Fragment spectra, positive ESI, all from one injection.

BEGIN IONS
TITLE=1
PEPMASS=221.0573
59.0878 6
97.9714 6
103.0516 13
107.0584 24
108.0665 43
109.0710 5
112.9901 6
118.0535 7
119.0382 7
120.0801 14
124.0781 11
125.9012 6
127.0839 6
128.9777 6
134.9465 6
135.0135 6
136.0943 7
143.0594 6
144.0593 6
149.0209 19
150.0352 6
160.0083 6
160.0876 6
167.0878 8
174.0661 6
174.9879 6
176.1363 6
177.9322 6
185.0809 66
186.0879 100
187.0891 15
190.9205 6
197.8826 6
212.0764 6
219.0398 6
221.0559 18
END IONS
Ion C10H10ClN4+, likely [M+H]+ of C10H9ClN4; structure open. This scan alone may not settle the call. RT = 0.6 min.
Fragment ions: 221.0559 = precursor; 186.0879 = C10H10N4+•; 185.0809 = C10H9N4+ (loss of HCl); 143.0594 = C9H7N2+ (loss of CH3ClN2); 112.9901 = C4H2ClN2+; 108.0665 = C6H8N2+•
Possible structures for C10H9ClN4 [M+H]+ (probability): 4-N-(6-chloropyridazin-3-yl)benzene-1,4-diamine, Nc1ccc(Nc2ccc(Cl)nn2)cc1 16%; other 84%

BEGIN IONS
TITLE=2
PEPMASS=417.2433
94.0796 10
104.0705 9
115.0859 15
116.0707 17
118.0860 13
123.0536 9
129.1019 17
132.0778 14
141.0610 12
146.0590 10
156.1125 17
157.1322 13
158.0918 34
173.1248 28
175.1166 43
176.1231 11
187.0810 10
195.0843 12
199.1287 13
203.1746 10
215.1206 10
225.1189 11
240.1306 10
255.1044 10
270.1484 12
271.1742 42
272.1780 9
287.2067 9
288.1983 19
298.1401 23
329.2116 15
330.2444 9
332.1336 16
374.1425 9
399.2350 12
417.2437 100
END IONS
Ion C17H33N6O6+, likely [M+H]+ of C17H32N6O6; structure open. This scan alone may not settle the call. RT = 0.6 min.
Fragment ions: 417.2437 = precursor; 399.2350 = C17H31N6O5+ (loss of H2O); 329.2116 = C10H29N6O6+ (loss of C7H4); 287.2067 = C13H27N4O3+; 271.1742 = C12H23N4O3+; 225.1189 = C6H17N4O5+; 203.1746 = C10H23N2O2+; 199.1287 = C7H15N6O+; 195.0843 = C7H15O6+; 187.0810 = C6H11N4O3+; 158.0918 = C6H12N3O2+; 157.1322 = C8H17N2O+; 156.1125 = C7H14N3O+; 146.0590 = C9H8NO+; 118.0860 = C5H12NO2+; 116.0707 = C5H10NO2+; 115.0859 = C5H11N2O+; 104.0705 = C4H10NO2+

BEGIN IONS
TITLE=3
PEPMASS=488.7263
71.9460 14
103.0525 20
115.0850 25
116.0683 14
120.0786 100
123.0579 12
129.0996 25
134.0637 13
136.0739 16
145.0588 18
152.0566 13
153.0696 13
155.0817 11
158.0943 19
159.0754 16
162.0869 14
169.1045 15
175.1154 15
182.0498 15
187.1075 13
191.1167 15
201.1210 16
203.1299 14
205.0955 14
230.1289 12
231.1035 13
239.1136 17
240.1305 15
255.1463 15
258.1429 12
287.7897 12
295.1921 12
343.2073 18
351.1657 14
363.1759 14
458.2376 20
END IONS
Fragments with one fitting formula: 145.0588 C5H9N2O3+, 115.0850 C5H11N2O+. RT = 2.6 min

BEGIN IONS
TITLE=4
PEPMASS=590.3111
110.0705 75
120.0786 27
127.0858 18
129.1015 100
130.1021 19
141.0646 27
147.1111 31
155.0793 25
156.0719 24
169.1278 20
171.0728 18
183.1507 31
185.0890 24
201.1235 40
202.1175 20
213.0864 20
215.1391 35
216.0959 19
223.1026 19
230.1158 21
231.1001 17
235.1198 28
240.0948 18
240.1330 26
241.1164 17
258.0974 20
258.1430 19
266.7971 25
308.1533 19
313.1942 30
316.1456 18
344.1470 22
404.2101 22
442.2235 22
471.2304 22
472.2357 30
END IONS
Fragments with one fitting formula: 147.1111 C6H15N2O2+, 141.0646 C6H9N2O2+. RT = 2.8 min

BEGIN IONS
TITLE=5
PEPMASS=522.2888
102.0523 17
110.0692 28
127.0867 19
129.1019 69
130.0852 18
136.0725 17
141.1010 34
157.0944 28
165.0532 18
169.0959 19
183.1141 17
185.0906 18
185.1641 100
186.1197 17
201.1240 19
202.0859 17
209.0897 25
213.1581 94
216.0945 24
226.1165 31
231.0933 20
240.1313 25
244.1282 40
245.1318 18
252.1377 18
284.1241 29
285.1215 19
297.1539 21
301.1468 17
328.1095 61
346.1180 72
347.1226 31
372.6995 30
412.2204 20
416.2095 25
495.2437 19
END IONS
Fragments with one fitting formula: 127.0867 C6H11N2O+. RT = 3.0 min

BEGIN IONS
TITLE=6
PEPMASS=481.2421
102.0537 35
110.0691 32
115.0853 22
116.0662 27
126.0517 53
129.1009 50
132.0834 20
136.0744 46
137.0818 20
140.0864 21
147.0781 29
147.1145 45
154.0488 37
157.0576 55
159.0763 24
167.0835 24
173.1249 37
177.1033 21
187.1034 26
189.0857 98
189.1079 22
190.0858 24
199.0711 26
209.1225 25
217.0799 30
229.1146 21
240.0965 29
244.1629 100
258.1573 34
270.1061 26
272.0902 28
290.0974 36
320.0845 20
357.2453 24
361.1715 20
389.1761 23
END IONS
Fragments with one fitting formula: 115.0853 C5H11N2O+, 102.0537 C4H8NO2+. RT = 2.7 min

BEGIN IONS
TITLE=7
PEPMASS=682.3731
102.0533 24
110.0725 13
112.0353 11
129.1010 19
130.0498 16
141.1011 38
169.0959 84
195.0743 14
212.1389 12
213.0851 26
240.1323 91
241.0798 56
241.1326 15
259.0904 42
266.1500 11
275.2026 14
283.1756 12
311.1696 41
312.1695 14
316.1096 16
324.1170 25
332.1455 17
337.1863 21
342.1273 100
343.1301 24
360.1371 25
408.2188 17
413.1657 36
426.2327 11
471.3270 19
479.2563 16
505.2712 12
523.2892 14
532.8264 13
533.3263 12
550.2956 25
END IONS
Fragments with one fitting formula: 130.0498 C5H8NO3+, 102.0533 C4H8NO2+. RT = 3.0 min

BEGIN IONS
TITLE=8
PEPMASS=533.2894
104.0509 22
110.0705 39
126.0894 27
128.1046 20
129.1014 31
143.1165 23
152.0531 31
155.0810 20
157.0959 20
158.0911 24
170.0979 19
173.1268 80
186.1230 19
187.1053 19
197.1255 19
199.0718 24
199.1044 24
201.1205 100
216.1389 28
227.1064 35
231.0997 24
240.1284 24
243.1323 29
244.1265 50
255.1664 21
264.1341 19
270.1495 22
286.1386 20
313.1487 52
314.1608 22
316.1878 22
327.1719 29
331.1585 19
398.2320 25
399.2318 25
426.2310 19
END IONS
Tentative composition C22H41N6O9+. This scan alone may not settle the call. RT = 2.8 min.
Fragment ions: 426.2310 = C19H32N5O6+; 331.1585 = C13H23N4O6+; 316.1878 = C19H26NO3+; 286.1386 = C12H20N3O5+; 255.1664 = C8H23N4O5+; 240.1284 = C6H18N5O5+; 231.0997 = C14H15O3+; 227.1064 = C15H15O2+; 199.1044 = C7H13N5O2+•; 199.0718 = C9H7N6+; 197.1255 = C8H15N5O+•; 186.1230 = C8H16N3O2+; 173.1268 = C8H17N2O2+; 158.0911 = C6H12N3O2+; 157.0959 = C7H13N2O2+; 155.0810 = C7H11N2O2+; 143.1165 = C7H15N2O+; 110.0705 = C5H8N3+

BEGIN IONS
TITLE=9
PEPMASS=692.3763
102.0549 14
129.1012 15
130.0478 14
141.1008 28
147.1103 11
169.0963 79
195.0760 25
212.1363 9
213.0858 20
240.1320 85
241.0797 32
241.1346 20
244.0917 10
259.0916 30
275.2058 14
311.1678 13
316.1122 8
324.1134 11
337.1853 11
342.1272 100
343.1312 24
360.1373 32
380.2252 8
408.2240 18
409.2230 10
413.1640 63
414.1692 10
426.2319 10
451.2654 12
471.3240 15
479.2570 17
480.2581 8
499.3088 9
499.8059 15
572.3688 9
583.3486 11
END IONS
Fragments with one fitting formula: 102.0549 C4H8NO2+. RT = 3.0 min

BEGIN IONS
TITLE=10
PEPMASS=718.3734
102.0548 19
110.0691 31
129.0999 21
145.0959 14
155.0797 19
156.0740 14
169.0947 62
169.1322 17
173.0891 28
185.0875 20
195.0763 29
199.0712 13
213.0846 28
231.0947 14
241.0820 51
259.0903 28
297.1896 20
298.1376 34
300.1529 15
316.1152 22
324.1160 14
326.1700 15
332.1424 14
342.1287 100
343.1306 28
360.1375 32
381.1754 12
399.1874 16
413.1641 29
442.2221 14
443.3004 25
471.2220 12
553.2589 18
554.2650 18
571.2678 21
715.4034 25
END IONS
Fragments with one fitting formula: 145.0959 C6H13N2O2+, 102.0548 C4H8NO2+. RT = 2.9 min

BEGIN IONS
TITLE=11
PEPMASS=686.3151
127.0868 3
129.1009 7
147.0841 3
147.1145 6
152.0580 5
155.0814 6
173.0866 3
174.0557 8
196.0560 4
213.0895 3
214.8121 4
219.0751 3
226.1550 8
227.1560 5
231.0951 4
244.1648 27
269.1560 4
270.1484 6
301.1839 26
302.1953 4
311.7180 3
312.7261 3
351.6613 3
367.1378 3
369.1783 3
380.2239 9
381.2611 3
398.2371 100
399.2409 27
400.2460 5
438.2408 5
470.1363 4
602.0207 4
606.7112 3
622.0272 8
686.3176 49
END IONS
Ion C29H48N7O10S+, likely [M+H]+ of C29H47N7O10S; structure open. Class: Polypeptides. RT = 2.3 min.
Fragment ions: 686.3176 = precursor; 244.1648 = C11H22N3O3+; 227.1560 = C12H23N2S+; 155.0814 = C7H11N2O2+
Possible structures for C29H47N7O10S [M+H]+ (probability): CSCCC(NC(C)=O)C(=O)NC(CC(=O)O)C(=O)N1CCCC1C(=O)NCC(=O)N1CCCC1C(=O)NC(CCCCN)C(=O)O (in silico) 21%; other 79%

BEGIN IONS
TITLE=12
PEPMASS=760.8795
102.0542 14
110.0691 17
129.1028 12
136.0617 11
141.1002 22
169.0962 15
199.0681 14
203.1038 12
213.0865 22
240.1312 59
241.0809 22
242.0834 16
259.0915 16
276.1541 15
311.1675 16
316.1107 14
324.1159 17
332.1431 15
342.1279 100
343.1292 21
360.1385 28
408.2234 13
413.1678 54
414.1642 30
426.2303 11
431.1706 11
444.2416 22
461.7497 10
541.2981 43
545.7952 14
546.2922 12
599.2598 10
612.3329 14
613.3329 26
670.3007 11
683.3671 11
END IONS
Fragments with one fitting formula: 102.0542 C4H8NO2+. RT = 3.1 min

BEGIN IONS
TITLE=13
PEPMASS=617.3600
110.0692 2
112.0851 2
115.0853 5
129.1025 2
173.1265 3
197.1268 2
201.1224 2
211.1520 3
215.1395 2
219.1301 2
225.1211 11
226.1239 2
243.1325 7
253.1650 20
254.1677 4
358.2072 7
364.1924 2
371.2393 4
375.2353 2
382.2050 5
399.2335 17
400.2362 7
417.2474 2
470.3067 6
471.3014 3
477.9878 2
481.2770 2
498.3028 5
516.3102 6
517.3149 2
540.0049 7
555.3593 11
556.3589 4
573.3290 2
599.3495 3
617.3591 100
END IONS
Tentative composition C26H49N8O9+. RT = 3.1 min.
Fragment ions: 617.3591 = precursor; 599.3495 = C26H47N8O8+ (loss of H2O); 573.3290 = C24H45N8O8+ (loss of C2H4O); 555.3593 = C25H47N8O6+ (loss of CH2O3); 516.3102 = C22H42N7O7+; 498.3028 = C22H40N7O6+; 471.3014 = C20H39N8O5+; 215.1395 = C13H17N3+•; 211.1520 = C8H17N7+•; 201.1224 = C9H17N2O3+; 197.1268 = C10H17N2O2+; 115.0853 = C5H11N2O+; 112.0851 = C5H10N3+

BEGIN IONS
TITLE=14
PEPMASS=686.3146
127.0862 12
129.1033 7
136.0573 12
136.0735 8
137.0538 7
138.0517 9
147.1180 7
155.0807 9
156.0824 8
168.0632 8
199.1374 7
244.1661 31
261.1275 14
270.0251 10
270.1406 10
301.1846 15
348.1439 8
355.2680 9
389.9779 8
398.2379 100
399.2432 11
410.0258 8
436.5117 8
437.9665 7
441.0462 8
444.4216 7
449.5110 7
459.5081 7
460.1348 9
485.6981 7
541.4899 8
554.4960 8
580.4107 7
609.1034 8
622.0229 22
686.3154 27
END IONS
Tentative composition C29H48N7O10S+. This spectrum alone may not be enough to confirm it. RT = 1.5 min.
Fragment ions: 686.3154 = precursor; 460.1348 = C18H26N3O9S+; 355.2680 = C18H35N4O3+; 301.1846 = C13H25N4O4+; 156.0824 = C8H14NS+; 155.0807 = C7H11N2O2+; 127.0862 = C6H11N2O+
Possible structures for C29H47N7O10S [M+H]+ (probability): CSCCC(NC(C)=O)C(=O)NC(CC(=O)O)C(=O)N1CCCC1C(=O)NCC(=O)N1CCCC1C(=O)NC(CCCCN)C(=O)O (in silico) 11%; other 89%

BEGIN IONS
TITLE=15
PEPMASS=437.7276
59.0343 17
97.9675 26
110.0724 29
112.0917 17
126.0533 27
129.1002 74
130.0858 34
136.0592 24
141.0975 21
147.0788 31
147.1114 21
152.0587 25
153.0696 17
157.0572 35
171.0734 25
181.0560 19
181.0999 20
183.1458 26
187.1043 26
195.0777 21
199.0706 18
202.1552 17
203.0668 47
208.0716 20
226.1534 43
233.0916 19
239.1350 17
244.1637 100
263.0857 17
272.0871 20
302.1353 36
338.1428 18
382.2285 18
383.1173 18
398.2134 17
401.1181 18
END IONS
Fragments with one fitting formula: 147.1114 C6H15N2O2+. RT = 2.4 min

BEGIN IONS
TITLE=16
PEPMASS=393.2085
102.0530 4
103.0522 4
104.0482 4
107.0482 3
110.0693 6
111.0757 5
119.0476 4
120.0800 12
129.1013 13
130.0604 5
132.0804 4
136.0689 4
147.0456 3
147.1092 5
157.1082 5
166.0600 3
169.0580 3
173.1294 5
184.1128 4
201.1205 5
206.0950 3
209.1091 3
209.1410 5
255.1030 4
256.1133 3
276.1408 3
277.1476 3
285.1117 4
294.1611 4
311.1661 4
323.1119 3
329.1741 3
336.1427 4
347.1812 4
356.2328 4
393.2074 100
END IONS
Fragments with one fitting formula: 132.0804 C9H10N+. RT = 2.8 min

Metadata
Organism or sample type: Homo sapiens
Mass spectrometer: maXis
This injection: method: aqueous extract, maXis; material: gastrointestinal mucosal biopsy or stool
Dataset: Human dataset
